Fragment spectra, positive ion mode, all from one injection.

{"id": 1, "precursorMz": 195.0853, "charge": "1+", "Mz": [83.0218, 89.0598, 92.0472, 107.0703, 109.9588, 125.0711, 133.0854, 152.0802, 154.0348, 172.0459, 177.0663, 195.0856], "h": [57, 28, 19, 2, 2, 3, 8, 7, 2, 2, 3, 100], "label": ["", "C4H9O2+", "C4H7NNa+", "", "", "C6H9N2O+", "", "C5H11N3NaO+", "", "", "", "precursor"]}
Annotation: Ion C6H12N4NaO2+, likely [M+Na]+ of C6H12N4O2; structure open. tR 22 s.
Chance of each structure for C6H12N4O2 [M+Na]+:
- NC(=O)NC1CCCN1C(N)=O (in silico) 0.16
- Crotonylidene diurea, CC1CC(NC(N)=O)NC(=O)N1 0.10
- none of these 0.74

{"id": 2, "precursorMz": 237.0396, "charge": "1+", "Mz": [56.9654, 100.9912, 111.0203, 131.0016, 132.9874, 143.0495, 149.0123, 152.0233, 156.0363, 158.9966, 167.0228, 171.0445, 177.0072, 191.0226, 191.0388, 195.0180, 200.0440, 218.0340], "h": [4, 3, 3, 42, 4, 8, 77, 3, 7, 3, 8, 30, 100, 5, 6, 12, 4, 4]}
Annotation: Likely metal adduct ion. tR 17 s.

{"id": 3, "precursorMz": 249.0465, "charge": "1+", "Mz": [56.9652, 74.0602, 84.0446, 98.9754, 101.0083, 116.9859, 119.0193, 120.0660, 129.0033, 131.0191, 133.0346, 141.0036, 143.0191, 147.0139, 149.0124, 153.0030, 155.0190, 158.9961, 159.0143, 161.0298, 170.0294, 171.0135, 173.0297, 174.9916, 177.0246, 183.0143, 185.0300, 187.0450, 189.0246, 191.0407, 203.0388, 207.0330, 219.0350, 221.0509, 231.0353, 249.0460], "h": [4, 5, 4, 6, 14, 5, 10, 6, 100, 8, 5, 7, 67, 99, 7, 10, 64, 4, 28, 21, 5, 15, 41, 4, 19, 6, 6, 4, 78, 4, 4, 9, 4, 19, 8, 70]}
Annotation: Precursor loses CO to 221.0509, C2H4O2 to 189.0246. tR 17 s.

{"id": 4, "precursorMz": 215.1392, "charge": "1+", "Mz": [70.0655, 72.0811, 94.0653, 95.0493, 109.0649, 116.0705, 123.0807, 151.0760, 154.0860, 155.0704, 169.1339, 215.1400], "h": [100, 5, 5, 6, 7, 14, 4, 5, 4, 4, 3, 24], "label": ["C4H8N+", "C4H10N+", "C6H8N+", "C6H7O+", "C7H9O+", "C5H10NO2+", "C8H11O+", "C9H11O2+", "", "", "", "precursor"]}
Annotation: Ion C10H19N2O3+, likely [M+H]+ of C10H18N2O3; structure open. Likely class: Carboxylic acids and derivatives. tR 24 s.
Chance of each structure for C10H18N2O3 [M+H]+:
- H-Pro-Val-OH, CC(C)C(NC(=O)C1CCCN1)C(=O)O 0.11
- none of these 0.89

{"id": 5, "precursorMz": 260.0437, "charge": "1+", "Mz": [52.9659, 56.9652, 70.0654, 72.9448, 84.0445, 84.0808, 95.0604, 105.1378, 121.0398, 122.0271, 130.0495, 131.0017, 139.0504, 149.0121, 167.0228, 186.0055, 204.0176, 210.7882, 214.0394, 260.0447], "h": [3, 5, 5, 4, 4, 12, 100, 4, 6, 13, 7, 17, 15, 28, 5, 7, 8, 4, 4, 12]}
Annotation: Precursor loses C5H7NO3 to 131.0017. Small ions: 139.0504 C6H7N2O2+, 95.0604 C5H7N2+, 84.0808 C5H10N+. tR 19 s.

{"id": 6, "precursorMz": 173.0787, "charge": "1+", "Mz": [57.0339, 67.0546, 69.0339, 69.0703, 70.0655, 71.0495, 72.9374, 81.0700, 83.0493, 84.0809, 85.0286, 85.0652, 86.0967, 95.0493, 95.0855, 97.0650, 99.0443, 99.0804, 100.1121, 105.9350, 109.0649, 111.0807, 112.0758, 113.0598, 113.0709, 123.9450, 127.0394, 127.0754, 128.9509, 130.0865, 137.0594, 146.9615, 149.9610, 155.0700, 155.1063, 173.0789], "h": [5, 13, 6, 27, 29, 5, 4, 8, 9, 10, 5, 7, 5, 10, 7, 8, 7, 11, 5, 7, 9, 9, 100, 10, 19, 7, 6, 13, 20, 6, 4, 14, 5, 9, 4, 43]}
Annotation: Small ions: 155.0700 C8H11O3+, 127.0394 C6H7O3+, 113.0709 C5H9N2O+, 99.0443 C5H7O2+, 70.0655 C4H8N+. tR 25 s.

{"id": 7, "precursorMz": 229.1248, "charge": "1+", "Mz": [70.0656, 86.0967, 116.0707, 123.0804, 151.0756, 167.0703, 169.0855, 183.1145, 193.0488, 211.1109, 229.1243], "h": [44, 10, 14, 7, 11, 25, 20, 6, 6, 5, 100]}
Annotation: Small ions: 123.0804 C8H11O+. tR 34 s.

{"id": 8, "precursorMz": 277.0935, "charge": "1+", "Mz": [60.9282, 98.0107, 99.8850, 121.0397, 139.0503, 152.0367, 176.0815, 215.9453, 231.1416, 277.0926], "h": [4, 4, 5, 95, 100, 5, 8, 6, 6, 10], "label": ["", "", "", "C6H5N2O+", "C6H7N2O2+", "", "C9H10N3O+", "", "", "precursor"]}
Annotation: Best ion formula, uncertain: C12H13N4O4+. tR 21 s.

{"id": 9, "precursorMz": 247.1289, "charge": "1+", "Mz": [62.0138, 72.0811, 74.9064, 84.0446, 118.0863, 130.0500, 169.0855, 173.0138, 184.0971, 230.1024, 247.1292], "h": [5, 100, 4, 42, 71, 15, 6, 6, 25, 20, 20], "label": ["", "C4H10N+ valine immonium", "", "C4H6NO+", "C5H12NO2+", "C5H8NO3+", "C9H13O3+", "", "C9H14NO3+", "C10H16NO5+", "precursor"]}
Annotation: Likely gamma-glutamylvaline, CC(C)C(NC(=O)CCC(N)C(=O)O)C(=O)O (C10H18N2O5, [M+H]+). Likely class: Carboxylic acids and derivatives. tR 26 s.
Chance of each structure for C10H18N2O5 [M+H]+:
- gamma-glutamylvaline, CC(C)C(NC(=O)CCC(N)C(=O)O)C(=O)O 0.70
- 2-amino-5-[[(1S)-1-carboxybutyl]amino]-5-oxopentanoic acid, CCCC(NC(=O)CCC(N)C(=O)O)C(=O)O 0.04
- none of these 0.26

{"id": 10, "precursorMz": 164.1284, "charge": "1+", "Mz": [58.0656, 62.9822, 73.0287, 85.0589, 88.0755, 100.0243, 102.0914, 105.9631, 111.0289, 118.0864, 120.0033, 120.1020, 123.0381, 123.0553, 132.0437, 164.1284], "h": [4, 3, 1, 1, 1, 1, 12, 1, 1, 1, 4, 18, 1, 1, 1, 100], "label": ["C3H8N+", "", "C3H5O2+", "", "C4H10NO+", "", "C5H12NO+", "", "", "C5H12NO2+", "", "C5H14NO2+", "", "", "", "precursor"]}
Annotation: Likely tris(2-hydroxyethyl)-methylazanium, C[N+](CCO)(CCO)CCO (C7H18NO3, [M]+). Likely class: Organonitrogen compounds. tR 16 s.
Chance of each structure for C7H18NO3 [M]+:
- tris(2-hydroxyethyl)-methylazanium, C[N+](CCO)(CCO)CCO 0.72
- none of these 0.28

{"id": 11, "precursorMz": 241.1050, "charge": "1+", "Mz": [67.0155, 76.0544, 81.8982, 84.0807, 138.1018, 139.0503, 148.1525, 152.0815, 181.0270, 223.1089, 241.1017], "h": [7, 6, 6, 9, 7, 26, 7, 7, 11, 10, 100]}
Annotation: Small ions: 152.0815 C7H10N3O+, 84.0807 C5H10N+. tR 25 s.

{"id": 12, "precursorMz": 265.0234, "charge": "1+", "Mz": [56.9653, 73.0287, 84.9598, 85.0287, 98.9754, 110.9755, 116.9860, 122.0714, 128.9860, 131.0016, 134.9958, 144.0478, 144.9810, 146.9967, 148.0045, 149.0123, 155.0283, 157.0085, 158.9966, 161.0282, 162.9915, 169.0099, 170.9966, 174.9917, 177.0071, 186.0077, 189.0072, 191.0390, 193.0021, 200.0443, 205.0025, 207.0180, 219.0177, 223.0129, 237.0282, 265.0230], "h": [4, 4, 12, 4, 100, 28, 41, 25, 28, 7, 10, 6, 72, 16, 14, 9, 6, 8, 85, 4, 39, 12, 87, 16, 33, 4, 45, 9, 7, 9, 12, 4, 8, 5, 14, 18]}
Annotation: Probably not a sample metabolite as such: calcium adduct ion, CaC7H13O8+. tR 17 s.

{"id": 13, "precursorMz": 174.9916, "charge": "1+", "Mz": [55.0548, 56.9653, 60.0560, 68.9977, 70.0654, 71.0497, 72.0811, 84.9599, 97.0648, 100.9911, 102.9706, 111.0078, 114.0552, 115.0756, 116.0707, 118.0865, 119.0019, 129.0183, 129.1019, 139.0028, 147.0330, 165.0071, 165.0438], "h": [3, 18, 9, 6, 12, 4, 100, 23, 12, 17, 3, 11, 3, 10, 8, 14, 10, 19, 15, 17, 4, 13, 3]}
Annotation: Precursor loses C2H2O3 to 100.9911. Small ions: 129.0183 C5H5O4+, 111.0078 C5H3O3+. tR 20 s.

{"id": 14, "precursorMz": 229.1549, "charge": "1+", "Mz": [58.9969, 70.0653, 95.0496, 115.0860, 116.0713, 142.0860, 199.2506, 200.9834, 229.1549], "h": [1, 11, 2, 2, 2, 11, 2, 2, 100], "label": ["", "C4H8N+", "C6H7O+", "C5H11N2O+", "C5H10NO2+", "C7H12NO2+", "", "", "precursor"]}
Annotation: Best ion formula, uncertain: C11H21N2O3+. Likely class: Carboxylic acids and derivatives. tR 22 s.
Chance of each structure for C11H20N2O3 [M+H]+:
- CCCC=CC(=O)NC(CCCN)C(=O)O (in silico) 0.19
- none of these 0.81

{"id": 15, "precursorMz": 239.1490, "charge": "1+", "Mz": [89.0598, 133.0861, 179.0683, 239.1491], "h": [100, 37, 10, 7], "label": ["C4H9O2+", "C6H13O3+", "", "precursor"]}
Annotation: Likely pentaethylene glycol, OCCOCCOCCOCCOCCO (C10H22O6, [M+H]+). Likely class: Organooxygen compounds. tR 36 s.
Chance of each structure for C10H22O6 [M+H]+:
- pentaethylene glycol, OCCOCCOCCOCCOCCO 0.89
- none of these 0.11

{"id": 16, "precursorMz": 233.1488, "charge": "1+", "Mz": [56.0500, 58.0656, 74.0604, 86.0966, 125.0971, 132.1022, 187.1445, 215.1392, 233.1499], "h": [10, 6, 100, 20, 8, 23, 18, 7, 15], "label": ["C3H6N+", "C3H8N+", "C3H8NO+", "C5H12N+", "C8H13O+", "C6H14NO2+", "C9H19N2O2+", "C10H19N2O3+", "precursor"]}
Annotation: Ion C10H21N2O4+, likely [M+H]+ of C10H20N2O4; structure open. Likely class: Carboxylic acids and derivatives. tR 33 s.
Chance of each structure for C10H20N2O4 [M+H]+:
- Threonylleucine, CC(C)CC(NC(=O)C(N)C(C)O)C(=O)O 0.30
- Thr-Ile, CCC(C)C(NC(=O)C(N)C(C)O)C(=O)O 0.10
- none of these 0.60

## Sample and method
Source: Homo sapiens
MS platform: Q Exactive
Material: skin swab
Data set: Pharm vs Control Skin study
Keywords: Skin, Metabolomics, Drugs
